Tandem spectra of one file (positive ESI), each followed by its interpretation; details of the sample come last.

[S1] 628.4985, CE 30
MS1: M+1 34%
89.0605 100 C4H9O2+
133.0864 68 C6H13O3+
177.1130 13 C8H17O4+
355.0710 9
87.0451 5 C4H7O2+
285.0118 5
57.0710 4 C4H9+
223.0633 4
71.0863 3
299.0566 3
359.0306 3
431.1909 3
91.0576 3
73.0479 2
85.1018 2
What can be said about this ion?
[M+NH4]+ of C32H66O10; a weak lead is CCCCCCCCCCCCCCOCCOCCOCCOCCOCCOCCOCCOCCOCCO or something close to it. Retention time: 18.1 min.
Candidates for C32H66O10 [M+NH4]+, with the chance of each: CCCCCCCCCCCCCCOCCOCCOCCOCCOCCOCCOCCOCCOCCO, p=63%; none of these, p=37%

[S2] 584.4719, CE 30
89.0605 100 C4H9O2+
133.0865 70 C6H13O3+
177.1134 13 C8H17O4+
255.1087 8 C9H19O8+
473.3863 7 C27H53O6+ (C3H13NO3 lost)
377.2911 7
156.9994 6 C2H5O8+
199.0451 6 C5H11O8+
57.0709 5 C4H9+
87.0451 4
237.1343 4
181.0707 4
417.3213 3
239.1149 3
197.0645 3
529.4495 3
221.1018 3
195.0503 3
71.0863 3
253.1297 3
347.2835 2
277.1650 2
213.0616 2
371.2269 2
Best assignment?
[M+NH4]+ of C30H62O9; a weak lead is CCCCCCCCCCCCCCOCCOCCOCCOCCOCCOCCOCCOCCO or something close to it. Retention time: 18.1 min.
Candidates for C30H62O9 [M+NH4]+, with the chance of each: CCCCCCCCCCCCCCOCCOCCOCCOCCOCCOCCOCCOCCO, p=56%; none of these, p=44%

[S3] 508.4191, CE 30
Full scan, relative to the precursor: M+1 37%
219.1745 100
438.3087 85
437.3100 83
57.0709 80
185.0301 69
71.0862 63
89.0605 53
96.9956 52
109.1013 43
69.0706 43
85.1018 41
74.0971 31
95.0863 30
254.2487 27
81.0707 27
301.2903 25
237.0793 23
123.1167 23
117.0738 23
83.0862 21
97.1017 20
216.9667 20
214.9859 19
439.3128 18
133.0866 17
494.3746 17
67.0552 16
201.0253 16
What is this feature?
By mass alone: 133.0866 C6H13O3+, 109.1013 C8H13+, 97.1017 C7H13+, 95.0863 C7H11+, 89.0605 C4H9O2+, 85.1018 C6H13+, 83.0862 C6H11+, 74.0971 C4H12N+, 71.0862 C5H11+, 69.0706 C5H9+. Often a marker: 133.0866 (polyethylene glycol unit), 89.0605 (polyethylene glycol unit); isomers are possible. Formula: undetermined. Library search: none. Retention time: 18.1 min.

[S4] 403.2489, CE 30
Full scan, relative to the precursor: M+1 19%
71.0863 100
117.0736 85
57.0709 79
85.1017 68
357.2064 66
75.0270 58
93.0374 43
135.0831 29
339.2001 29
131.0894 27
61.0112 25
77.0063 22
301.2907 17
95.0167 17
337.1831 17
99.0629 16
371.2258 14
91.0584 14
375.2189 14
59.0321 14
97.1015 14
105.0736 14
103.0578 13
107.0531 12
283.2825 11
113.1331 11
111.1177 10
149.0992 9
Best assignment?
Mass differences fit C2H4 to 375.2189, CH4O to 371.2258. By mass alone: 113.1331 C8H17+, 111.1177 C8H15+, 97.1015 C7H13+, 85.1017 C6H13+, 71.0863 C5H11+. Formula: undetermined. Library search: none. Retention time: 18.2 min.

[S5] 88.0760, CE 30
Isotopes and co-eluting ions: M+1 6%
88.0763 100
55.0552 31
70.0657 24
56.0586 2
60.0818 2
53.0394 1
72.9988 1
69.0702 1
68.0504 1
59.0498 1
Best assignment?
Mass differences fit H2O to 70.0657. By mass alone: 70.0657 C4H8N+. Often a marker: 70.0657 (proline immonium); isomers are possible. Formula: undetermined. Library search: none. Retention time: 18.1 min.

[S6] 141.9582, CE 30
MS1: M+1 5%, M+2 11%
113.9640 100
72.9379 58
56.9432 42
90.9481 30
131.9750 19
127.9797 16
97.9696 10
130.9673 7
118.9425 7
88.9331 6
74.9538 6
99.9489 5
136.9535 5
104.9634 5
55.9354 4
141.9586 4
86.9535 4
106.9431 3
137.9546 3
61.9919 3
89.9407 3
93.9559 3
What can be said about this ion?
Likely inorganic or metal-containing ion. Retention time: 18.2 min.

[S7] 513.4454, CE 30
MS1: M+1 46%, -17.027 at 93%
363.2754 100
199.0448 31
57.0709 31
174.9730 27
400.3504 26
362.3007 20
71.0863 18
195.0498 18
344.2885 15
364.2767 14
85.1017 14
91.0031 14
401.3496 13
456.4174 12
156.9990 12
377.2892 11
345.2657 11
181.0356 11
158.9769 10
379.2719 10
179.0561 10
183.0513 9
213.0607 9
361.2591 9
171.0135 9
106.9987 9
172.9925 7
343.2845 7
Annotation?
Ion formula probably C26H61N2O7+. This ion alone may not settle the call. Much of the strong signal is not assigned to this ion. Retention time: 18.2 min.

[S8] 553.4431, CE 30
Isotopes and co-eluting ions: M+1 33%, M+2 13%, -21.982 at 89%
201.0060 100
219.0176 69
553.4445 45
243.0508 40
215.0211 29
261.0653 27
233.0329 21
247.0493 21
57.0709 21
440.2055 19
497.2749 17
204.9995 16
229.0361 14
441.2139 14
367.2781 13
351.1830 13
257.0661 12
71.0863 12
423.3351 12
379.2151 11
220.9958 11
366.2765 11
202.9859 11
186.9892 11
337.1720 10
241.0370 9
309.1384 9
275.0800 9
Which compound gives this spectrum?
Formula: undetermined. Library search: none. Retention time: 18.2 min.

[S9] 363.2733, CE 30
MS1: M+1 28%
237.1346 100 C10H21O6+ (C9H18 lost)
293.1984 42
253.1294 39
181.0706 29 C6H13O6+ (C13H26 lost)
197.0650 24
235.1180 23 C10H19O6+ (C9H20 lost)
109.0324 11
89.0605 9 C4H9O2+
219.1227 8 C10H19O5+ (C9H20O lost)
238.1355 8
275.1873 6
151.0959 6
299.2760 6
349.2606 5 C18H37O6+ (CH2 lost)
57.0709 5 C4H9+
269.1242 5
179.0560 5 C6H11O6+ (C13H28 lost)
294.1962 5
251.1145 5
71.0864 4 C5H11+
117.0736 4
213.0621 4
75.0271 3
156.9975 3
95.0169 3
281.2665 3
254.1295 3
111.0289 3
What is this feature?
Ion formula probably C19H39O6+. This spectrum alone may not be enough to confirm it. Retention time: 18.1 min.

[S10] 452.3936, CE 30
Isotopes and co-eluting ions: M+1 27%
89.0605 100
133.0864 76
396.3680 35
239.1488 31 C10H23O6+
177.1130 11
57.0710 6 C4H9+
397.3735 6
71.0863 6 C5H11+
151.0960 6 C6H15O4+
185.0300 6
195.1222 5
85.1019 4
134.0896 3
95.0863 3
149.0232 3
109.1014 3
97.1017 2
69.0707 2
433.4081 2
What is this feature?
[M+NH4]+ of C24H50O6; a weak lead is CCCCCCCCCCCCCCOCCOCCOCCOCCOCCO or something close to it. Retention time: 18.1 min.
Candidates for C24H50O6 [M+NH4]+, with the chance of each: CCCCCCCCCCCCCCOCCOCCOCCOCCOCCO, p=32%; none of these, p=68%

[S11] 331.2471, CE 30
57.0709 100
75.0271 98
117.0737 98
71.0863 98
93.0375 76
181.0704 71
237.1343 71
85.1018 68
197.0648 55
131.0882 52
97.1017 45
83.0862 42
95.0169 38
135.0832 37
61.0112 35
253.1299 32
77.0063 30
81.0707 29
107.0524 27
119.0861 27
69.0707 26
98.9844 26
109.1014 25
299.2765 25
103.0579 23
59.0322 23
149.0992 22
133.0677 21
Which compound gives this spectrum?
Ion formula probably C18H35O5+. This spectrum alone may not be enough to confirm it. Much of the strong signal is not assigned to this ion. Retention time: 18.2 min.

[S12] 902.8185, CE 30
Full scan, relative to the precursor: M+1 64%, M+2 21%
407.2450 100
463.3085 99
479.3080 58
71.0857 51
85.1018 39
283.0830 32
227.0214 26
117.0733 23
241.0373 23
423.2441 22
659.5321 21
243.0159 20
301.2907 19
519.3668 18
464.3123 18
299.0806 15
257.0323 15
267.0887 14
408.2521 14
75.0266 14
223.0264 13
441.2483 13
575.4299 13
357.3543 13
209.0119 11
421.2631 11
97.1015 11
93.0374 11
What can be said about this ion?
By mass alone: 97.1015 C7H13+, 85.1018 C6H13+, 71.0857 C5H11+. Formula: undetermined. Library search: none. Retention time: 18.1 min.

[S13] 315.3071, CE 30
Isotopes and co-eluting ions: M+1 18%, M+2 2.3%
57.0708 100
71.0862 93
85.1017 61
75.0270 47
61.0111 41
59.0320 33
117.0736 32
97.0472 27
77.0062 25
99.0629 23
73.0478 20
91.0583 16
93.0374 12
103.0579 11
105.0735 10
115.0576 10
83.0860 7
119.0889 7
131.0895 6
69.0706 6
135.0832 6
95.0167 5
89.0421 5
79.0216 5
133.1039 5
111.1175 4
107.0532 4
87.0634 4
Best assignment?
By mass alone: 85.1017 C6H13+, 83.0860 C6H11+, 71.0862 C5H11+. Formula: undetermined. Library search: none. Retention time: 18.2 min.

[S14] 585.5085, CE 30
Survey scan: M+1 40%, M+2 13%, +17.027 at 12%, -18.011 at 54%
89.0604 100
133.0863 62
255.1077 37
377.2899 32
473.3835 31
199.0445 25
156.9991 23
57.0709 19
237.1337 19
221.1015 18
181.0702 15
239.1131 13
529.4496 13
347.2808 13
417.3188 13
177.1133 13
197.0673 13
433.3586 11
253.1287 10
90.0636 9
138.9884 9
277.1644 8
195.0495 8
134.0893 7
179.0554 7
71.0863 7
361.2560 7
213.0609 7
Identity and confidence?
Mass differences fit C4H8 to 529.4496. By mass alone: 133.0863 C6H13O3+, 89.0604 C4H9O2+. Often a marker: 133.0863 (polyethylene glycol unit), 89.0604 (polyethylene glycol unit); isomers are possible. Formula: undetermined. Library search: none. Retention time: 18.2 min.

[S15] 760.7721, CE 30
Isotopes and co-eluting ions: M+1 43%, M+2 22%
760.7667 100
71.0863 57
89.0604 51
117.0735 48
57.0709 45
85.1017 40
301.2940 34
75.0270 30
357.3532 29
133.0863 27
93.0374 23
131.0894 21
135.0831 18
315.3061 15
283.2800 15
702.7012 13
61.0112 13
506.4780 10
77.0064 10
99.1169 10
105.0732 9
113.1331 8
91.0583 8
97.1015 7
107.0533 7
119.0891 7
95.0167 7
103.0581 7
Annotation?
By mass alone: 133.0863 C6H13O3+, 113.1331 C8H17+, 99.1169 C7H15+, 97.1015 C7H13+, 89.0604 C4H9O2+, 85.1017 C6H13+, 71.0863 C5H11+. Often a marker: 133.0863 (polyethylene glycol unit), 89.0604 (polyethylene glycol unit); isomers are possible. Formula: undetermined. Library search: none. Retention time: 18.1 min.

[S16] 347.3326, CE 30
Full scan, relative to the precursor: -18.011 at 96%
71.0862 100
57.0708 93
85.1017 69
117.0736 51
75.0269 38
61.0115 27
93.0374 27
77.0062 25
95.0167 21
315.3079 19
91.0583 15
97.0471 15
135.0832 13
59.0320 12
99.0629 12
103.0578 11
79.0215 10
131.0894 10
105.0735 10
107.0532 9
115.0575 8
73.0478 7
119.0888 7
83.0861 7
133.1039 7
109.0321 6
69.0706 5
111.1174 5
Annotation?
Mass differences fit CH4O to 315.3079. By mass alone: 111.1174 C8H15+, 85.1017 C6H13+, 83.0861 C6H11+, 71.0862 C5H11+, 69.0706 C5H9+. Formula: undetermined. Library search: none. Retention time: 18.1 min.

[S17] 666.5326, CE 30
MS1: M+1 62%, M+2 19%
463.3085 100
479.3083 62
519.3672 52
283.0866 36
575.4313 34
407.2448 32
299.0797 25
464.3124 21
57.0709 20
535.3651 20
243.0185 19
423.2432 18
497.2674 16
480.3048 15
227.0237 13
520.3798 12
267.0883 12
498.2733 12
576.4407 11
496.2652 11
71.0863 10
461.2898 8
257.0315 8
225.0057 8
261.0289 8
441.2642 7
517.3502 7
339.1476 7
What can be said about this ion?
By mass alone: 71.0863 C5H11+. Formula: undetermined. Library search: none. Retention time: 18.2 min.

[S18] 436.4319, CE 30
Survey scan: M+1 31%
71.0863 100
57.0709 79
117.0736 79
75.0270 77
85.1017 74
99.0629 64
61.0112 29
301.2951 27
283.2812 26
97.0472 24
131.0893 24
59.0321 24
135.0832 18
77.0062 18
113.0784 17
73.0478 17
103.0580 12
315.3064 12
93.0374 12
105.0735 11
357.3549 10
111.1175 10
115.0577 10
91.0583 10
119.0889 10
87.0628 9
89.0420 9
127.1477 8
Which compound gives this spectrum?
By mass alone: 111.1175 C8H15+, 85.1017 C6H13+, 71.0863 C5H11+. Formula: undetermined. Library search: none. Retention time: 18.1 min.

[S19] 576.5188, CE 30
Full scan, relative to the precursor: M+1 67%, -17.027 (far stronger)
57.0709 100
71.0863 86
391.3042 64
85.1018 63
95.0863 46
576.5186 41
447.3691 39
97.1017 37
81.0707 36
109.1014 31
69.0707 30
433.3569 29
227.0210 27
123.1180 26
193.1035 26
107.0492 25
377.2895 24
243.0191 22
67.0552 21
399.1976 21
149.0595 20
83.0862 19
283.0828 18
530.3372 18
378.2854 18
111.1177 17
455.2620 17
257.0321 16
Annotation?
By mass alone: 111.1177 C8H15+, 109.1014 C8H13+, 107.0492 C7H7O+, 97.1017 C7H13+, 95.0863 C7H11+, 85.1018 C6H13+, 83.0862 C6H11+. Formula: undetermined. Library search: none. Retention time: 18.2 min.

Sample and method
Source: Homo sapiens
Acquired on: Agilent 6545 QTOF
Strain: MDA-MB-231
Extract: 80% methanol
Material: breast cancer cells
Genotype: control (empty vector)
This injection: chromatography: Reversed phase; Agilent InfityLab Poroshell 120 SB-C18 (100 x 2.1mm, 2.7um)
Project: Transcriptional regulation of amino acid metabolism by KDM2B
